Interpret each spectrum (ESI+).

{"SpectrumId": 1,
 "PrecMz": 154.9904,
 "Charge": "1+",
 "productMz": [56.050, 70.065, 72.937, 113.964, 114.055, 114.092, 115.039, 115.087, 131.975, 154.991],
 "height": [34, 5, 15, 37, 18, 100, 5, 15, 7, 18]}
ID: Reads as iron adduct ion (FeC4H7N2O+). A better scan would help confirm this. (p = 0.90). It comes off at 7.6 min.

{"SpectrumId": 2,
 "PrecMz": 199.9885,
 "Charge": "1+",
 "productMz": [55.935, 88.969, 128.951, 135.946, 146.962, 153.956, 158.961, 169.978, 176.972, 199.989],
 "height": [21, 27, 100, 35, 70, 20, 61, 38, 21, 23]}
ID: Reads as inorganic or metal-containing ion. (p = 0.80). It comes off at 7.7 min.

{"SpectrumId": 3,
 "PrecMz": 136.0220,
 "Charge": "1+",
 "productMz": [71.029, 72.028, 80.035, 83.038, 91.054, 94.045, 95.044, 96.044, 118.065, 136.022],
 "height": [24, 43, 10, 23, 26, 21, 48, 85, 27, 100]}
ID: Best ion formula, uncertain: C7H6NS+. This spectrum alone may not be enough to confirm it. Some main peaks are unassigned, so the spectrum may be mixed. It comes off at 7.7 min.

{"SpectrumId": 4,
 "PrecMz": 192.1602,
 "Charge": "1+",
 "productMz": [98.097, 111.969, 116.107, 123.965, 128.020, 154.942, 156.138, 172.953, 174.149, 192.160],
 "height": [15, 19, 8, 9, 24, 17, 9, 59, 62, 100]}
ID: Main product ions: 174.149 C9H20NO2+, 156.138 C9H18NO+, 98.097 C6H12N+. Likely formula C9H21NO3 ([M+H]+, ion C9H22NO3+). It comes off at 7.7 min.

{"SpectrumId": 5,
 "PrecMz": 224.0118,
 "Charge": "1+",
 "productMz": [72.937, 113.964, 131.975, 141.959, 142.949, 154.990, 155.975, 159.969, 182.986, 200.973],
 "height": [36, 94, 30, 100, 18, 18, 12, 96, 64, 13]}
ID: Reads as inorganic or metal-containing ion. (p = 0.80). It comes off at 7.7 min.

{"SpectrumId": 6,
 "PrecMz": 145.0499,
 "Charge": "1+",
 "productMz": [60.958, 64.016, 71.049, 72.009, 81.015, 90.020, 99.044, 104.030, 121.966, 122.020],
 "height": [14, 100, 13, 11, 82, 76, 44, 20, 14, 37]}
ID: Ion formula C6H9O4+; adduct and structure open. Some main peaks are unassigned, so the spectrum may be mixed. It comes off at 7.7 min.

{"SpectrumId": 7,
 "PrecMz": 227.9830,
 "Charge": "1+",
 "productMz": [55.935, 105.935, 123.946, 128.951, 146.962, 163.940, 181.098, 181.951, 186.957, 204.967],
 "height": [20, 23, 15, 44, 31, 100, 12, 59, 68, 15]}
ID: Reads as inorganic or metal-containing ion. (p = 0.80). It comes off at 7.7 min.

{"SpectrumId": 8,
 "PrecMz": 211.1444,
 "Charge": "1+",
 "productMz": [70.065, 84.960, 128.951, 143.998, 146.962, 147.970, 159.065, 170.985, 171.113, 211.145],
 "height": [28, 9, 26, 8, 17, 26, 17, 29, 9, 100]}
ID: Fragment formulas: 171.113 C8H15N2O2+, 70.065 C4H8N+. Likely formula C11H18N2O2 ([M+H]+, ion C11H19N2O2+). It comes off at 7.8 min.

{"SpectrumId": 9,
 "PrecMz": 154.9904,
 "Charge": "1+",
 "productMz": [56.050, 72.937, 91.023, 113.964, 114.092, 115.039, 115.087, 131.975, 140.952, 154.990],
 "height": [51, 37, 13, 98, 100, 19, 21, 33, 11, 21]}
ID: Reads as iron adduct ion (FeC4H7N2O+). (p = 0.92). It comes off at 7.8 min.

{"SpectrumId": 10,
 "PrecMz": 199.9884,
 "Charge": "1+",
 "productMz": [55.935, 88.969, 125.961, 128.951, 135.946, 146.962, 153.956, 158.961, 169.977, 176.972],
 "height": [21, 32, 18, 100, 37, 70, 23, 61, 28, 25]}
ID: Reads as inorganic or metal-containing ion. (p = 0.80). It comes off at 7.8 min.

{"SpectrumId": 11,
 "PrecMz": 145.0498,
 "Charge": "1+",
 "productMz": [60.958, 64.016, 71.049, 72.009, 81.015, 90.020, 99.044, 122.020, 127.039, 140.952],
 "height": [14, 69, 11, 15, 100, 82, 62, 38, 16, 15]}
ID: Main product ions: 127.039 C6H7O3+, 99.044 C5H7O2+, 71.049 C4H7O+. Ion formula C6H9O4+; adduct and structure open. Some main peaks are unassigned, so the spectrum may be mixed. It comes off at 7.9 min.

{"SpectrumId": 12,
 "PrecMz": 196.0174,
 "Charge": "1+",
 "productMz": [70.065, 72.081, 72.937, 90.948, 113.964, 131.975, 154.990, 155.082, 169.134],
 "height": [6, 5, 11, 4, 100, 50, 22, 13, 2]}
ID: Reads as inorganic or metal-containing ion. (p = 0.80). It comes off at 7.9 min.

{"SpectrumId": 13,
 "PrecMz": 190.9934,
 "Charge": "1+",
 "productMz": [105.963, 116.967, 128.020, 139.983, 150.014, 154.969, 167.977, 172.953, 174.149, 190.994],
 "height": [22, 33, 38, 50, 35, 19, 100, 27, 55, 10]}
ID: Reads as inorganic or metal-containing ion. (p = 0.80). It comes off at 7.9 min.

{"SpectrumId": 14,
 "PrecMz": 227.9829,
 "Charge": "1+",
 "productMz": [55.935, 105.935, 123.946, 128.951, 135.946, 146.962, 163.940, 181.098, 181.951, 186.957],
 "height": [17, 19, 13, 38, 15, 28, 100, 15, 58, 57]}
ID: Reads as inorganic or metal-containing ion. (p = 0.80). It comes off at 7.9 min.

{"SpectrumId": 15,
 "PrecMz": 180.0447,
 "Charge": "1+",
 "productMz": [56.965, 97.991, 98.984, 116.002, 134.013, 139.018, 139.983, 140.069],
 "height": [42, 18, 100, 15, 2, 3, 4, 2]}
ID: Reads as calcium adduct ion (CaC6H10N3O+). (p = 0.73). It comes off at 7.9 min.

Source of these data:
Source: Staphylococcus aureus
Acquired on: Q Exactive
Study design: Exometabolomics of Staphylococcus aureus USA300 grown in two media, RPMI with 10% LB and cation-adjusted Mueller-Hinton broth.
Preparation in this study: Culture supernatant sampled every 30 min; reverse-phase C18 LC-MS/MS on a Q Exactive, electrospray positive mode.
Medium: RPMI + 10% LB
Material: culture supernatant
Strain: USA300
Method: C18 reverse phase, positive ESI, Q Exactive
Time: 90 min
Dataset: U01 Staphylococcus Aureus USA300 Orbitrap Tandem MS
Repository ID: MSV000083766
